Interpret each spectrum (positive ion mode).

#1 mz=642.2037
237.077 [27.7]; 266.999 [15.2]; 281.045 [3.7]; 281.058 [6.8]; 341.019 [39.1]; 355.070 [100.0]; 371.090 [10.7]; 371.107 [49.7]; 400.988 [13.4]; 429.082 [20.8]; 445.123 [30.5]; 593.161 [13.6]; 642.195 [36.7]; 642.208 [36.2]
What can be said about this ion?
Reads as siloxane background ion. This scan alone may not settle the call. It comes off at 319 s.

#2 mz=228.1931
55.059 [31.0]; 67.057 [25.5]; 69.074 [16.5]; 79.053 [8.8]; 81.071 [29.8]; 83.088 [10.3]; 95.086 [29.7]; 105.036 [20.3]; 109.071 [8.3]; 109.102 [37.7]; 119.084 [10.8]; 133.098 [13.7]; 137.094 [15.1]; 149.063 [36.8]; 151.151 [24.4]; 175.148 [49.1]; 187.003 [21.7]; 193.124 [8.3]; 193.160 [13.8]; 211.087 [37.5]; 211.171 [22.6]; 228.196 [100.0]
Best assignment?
Unknown. It comes off at 300 s.

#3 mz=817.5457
163.112 [3.0]; 179.105 [2.1]; 217.158 [18.6] (C15H21O+); 219.174 [100.0] (C15H23O+); 260.164 [8.6] (C16H22NO2+); 346.176 [22.3] (C18H24N3O4+); 520.200 [2.1]; 526.289 [3.0]; 564.340 [86.4] (C33H46N3O5+); 576.274 [2.4]; 632.331 [21.1] (C36H46N3O7+); 688.394 [36.2] (C40H54N3O7+); 744.460 [16.6] (C44H62N3O7+ (loss of C4H11N)); 782.507 [37.5] (C48H68N3O6+ (loss of H2O + NH3)); 817.545 [97.7] (C48H73N4O7+ (precursor))
Annotation?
C48H73N4O7+; most likely C48H69N3O7 as [M+NH4]+. No structure assigned. Likely class: Benzene and substituted derivatives. It comes off at 322 s.
Ranked candidates for C48H69N3O7 [M+NH4]+: 0.12 CC(C)(C)c1cc(Cn2c(=O)n(Cc3cc(C(C)(C)C)c(O)c(C(C)(C)C)c3)c(=O)n(C(O)c3cc(C(C)(C)C)c(O)c(C(C)(C)C)c3)c2=O)cc(C(C)(C)C)c1O (in silico) | 0.04 CC(C)(C)c1cc(Cn2c(=O)n(Cc3cc(C(C)(C)C)c(O)c(C(C)(C)C)c3)c(=O)n(Cc3cc(C(C)(C)C)c(O)c(C(C)(C)CO)c3)c2=O)cc(C(C)(C)C)c1O (in silico) | 0.84 not listed

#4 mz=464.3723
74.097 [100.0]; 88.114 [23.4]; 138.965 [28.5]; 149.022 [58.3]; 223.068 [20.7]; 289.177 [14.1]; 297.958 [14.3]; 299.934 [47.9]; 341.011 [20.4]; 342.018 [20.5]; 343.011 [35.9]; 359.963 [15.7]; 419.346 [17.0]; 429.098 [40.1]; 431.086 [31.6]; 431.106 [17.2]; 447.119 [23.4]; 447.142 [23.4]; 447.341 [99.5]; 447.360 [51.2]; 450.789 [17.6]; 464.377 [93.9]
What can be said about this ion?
Best ion formula, uncertain: C28H50NO4+. It comes off at 326 s.

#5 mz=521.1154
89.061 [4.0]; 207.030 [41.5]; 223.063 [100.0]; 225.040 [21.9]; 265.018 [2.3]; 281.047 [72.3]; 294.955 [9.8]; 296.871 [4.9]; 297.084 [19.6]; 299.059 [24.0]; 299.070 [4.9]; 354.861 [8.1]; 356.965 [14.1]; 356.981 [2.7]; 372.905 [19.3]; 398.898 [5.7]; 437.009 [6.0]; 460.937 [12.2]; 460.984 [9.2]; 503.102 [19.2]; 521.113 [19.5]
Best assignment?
Reads as siloxane background ion. It comes off at 269 s.

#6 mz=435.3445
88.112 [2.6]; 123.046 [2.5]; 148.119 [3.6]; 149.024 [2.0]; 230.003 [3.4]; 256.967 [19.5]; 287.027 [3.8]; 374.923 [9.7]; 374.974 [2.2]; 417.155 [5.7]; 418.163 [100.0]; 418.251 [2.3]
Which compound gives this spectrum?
Best ion formula, uncertain: C27H47O4+. This scan alone may not settle the call. Some main peaks are unassigned, so the spectrum may be mixed. It comes off at 278 s.

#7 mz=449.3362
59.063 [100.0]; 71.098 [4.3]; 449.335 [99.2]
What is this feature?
Best ion formula, uncertain: C26H45N2O4+. This ion alone may not settle the call. It comes off at 306 s.

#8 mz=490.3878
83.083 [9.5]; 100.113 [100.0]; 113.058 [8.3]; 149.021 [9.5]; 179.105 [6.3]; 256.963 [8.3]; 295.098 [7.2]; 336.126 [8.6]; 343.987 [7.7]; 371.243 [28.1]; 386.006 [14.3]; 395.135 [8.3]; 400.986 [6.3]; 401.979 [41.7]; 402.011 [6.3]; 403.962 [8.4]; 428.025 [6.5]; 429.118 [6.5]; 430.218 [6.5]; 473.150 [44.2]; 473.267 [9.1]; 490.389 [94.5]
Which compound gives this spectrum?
Best ion formula, uncertain: C30H52NO4+. It comes off at 275 s.

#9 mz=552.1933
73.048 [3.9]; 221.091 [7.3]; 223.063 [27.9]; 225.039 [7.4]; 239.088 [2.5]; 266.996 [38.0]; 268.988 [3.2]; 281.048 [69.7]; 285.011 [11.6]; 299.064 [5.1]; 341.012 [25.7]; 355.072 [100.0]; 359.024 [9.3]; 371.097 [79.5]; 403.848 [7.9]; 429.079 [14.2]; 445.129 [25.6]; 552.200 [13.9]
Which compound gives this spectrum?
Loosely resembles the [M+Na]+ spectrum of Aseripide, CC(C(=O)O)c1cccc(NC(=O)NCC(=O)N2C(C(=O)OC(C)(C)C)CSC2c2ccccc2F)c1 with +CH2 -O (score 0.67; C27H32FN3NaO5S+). It comes off at 329 s.

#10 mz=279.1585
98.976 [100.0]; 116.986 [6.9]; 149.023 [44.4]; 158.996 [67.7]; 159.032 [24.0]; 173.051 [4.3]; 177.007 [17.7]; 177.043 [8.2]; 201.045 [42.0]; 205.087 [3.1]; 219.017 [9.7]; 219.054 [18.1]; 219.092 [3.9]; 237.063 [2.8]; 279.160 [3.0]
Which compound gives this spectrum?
Likely calcium adduct ion: CaC10H27N2O4+. It comes off at 316 s.

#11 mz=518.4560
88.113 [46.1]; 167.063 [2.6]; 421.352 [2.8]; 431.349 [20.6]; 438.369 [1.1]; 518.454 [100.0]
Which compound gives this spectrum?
Formula candidates: C33H60NO3+ (83% of fragment height). Top candidate: [M+H]+ of C33H59NO3. If C33H60NO3+: peaks explained: 431.349 C28H47O3+, 88.113 C5H14N+. It comes off at 328 s.

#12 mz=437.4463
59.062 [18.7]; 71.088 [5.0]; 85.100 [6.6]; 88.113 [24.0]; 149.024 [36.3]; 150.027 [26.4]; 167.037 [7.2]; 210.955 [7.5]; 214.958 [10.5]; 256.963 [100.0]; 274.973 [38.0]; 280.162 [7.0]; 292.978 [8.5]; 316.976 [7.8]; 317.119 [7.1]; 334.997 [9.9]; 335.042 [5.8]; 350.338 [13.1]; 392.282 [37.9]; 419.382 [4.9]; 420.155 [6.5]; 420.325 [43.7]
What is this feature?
Best ion formula, uncertain: C28H57N2O+. This scan alone may not settle the call. Some main peaks are unassigned, so the spectrum may be mixed. It comes off at 279 s.

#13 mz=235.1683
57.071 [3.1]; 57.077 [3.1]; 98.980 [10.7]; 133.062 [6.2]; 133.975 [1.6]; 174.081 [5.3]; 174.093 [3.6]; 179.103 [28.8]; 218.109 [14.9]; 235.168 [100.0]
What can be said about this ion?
Best ion formula, uncertain: C15H23O2+. This spectrum alone may not be enough to confirm it. It comes off at 305 s.

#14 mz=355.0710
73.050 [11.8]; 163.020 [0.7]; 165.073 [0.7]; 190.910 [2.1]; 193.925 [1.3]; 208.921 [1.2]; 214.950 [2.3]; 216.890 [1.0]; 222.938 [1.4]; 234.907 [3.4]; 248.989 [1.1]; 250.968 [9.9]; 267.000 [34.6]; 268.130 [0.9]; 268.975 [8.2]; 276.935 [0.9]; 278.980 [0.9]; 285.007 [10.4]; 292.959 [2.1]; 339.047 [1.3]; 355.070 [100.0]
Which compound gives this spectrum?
Reads as siloxane background ion. It comes off at 293 s.

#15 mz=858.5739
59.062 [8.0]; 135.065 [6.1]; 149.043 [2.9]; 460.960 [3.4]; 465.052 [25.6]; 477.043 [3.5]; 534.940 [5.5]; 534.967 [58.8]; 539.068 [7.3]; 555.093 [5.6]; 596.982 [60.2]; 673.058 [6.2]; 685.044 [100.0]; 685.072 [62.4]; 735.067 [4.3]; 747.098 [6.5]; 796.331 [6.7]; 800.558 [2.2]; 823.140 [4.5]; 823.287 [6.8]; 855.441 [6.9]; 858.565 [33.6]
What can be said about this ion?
Best ion formula, uncertain: C50H76N5O7+. This ion alone may not settle the call. Some main peaks are unassigned, so the spectrum may be mixed. It comes off at 325 s.

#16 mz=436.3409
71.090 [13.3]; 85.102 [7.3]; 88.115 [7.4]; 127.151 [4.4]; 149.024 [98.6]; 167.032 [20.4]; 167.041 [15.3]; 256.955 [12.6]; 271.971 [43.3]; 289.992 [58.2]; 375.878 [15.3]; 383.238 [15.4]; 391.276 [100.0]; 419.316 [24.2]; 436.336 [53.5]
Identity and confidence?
Precursor loses NH3 to 419.316. By mass alone: 85.102 C6H13+. It comes off at 323 s.

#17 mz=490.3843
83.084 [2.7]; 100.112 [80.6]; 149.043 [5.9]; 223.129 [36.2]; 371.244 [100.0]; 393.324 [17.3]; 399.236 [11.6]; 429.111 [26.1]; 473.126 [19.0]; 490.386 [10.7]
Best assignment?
Best ion formula, uncertain: C30H52NO4+. This scan alone may not settle the call. It comes off at 318 s.

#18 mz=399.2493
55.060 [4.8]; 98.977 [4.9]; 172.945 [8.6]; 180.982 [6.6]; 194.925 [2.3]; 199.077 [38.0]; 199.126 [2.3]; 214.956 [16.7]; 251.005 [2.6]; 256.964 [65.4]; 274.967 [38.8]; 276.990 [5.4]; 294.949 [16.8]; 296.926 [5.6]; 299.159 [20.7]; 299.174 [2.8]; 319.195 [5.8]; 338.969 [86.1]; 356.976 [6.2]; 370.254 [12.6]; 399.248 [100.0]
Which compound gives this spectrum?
Best ion formula, uncertain: C18H40O7P+. Some main peaks are unassigned, so the spectrum may be mixed. It comes off at 321 s.

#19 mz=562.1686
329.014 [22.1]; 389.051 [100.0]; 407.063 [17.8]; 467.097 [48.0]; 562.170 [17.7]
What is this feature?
Formula candidates: C30H28NO10+ (94% of fragment height). It comes off at 287 s.

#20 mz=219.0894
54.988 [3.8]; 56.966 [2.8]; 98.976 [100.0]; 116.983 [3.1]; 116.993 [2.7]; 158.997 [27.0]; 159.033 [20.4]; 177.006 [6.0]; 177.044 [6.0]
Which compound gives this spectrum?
Reads as metal adduct ion. It comes off at 318 s.

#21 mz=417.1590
57.071 [4.5] (C4H9+); 147.118 [17.0] (C11H15+); 148.903 [17.1]; 172.939 [18.4] (CH3O6P2+); 190.912 [8.3]; 215.143 [5.9] (C15H19O+); 279.102 [13.4] (C18H15O3+); 361.100 [15.2]; 417.159 [100.0] (C19H31O6P2+ (precursor))
What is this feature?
[M+H]+ of C19H30O6P2; best candidate, uncertain: CC(C)(C)c1ccc(OP2OCC3(COP(O)OC3)CO2)c(C(C)(C)C)c1. This scan alone may not settle the call. It comes off at 284 s.
Ranked candidates for C19H30O6P2 [M+H]+: 0.68 CC(C)(C)c1ccc(OP2OCC3(COP(O)OC3)CO2)c(C(C)(C)C)c1 | 0.32 not listed

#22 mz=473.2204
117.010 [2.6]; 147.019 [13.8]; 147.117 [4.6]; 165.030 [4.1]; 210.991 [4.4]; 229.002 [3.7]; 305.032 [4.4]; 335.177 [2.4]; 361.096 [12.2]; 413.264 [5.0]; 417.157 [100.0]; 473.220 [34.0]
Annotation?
Formula candidates: C23H39O6P2+ (85% of fragment height). Precursor loses C4H8 to 417.157. It comes off at 283 s.

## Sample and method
Run type: pooled QC
Data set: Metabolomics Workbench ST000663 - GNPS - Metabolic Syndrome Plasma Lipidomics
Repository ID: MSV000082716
